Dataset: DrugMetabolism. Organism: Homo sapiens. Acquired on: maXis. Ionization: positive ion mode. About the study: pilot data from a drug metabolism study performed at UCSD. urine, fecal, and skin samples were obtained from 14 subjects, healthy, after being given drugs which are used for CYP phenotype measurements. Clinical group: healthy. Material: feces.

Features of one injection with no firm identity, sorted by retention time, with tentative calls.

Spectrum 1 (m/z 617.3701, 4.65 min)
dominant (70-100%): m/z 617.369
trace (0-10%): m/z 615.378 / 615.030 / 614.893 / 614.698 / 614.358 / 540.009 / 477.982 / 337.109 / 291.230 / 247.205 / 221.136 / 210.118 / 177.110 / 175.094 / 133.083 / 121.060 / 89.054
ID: Tentative composition C28H57O14+. A better scan would help confirm this.

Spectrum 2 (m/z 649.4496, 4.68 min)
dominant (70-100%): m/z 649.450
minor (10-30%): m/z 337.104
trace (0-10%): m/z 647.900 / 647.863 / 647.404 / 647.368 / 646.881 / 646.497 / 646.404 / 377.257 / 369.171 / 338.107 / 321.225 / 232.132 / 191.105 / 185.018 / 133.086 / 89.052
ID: Tentative composition C32H66NaO11+. This ion alone may not settle the call.

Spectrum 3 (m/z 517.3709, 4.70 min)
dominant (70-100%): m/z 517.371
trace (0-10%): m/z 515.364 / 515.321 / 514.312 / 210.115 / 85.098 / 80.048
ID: Tentative composition C26H54NaO8+. A better scan would help confirm this.
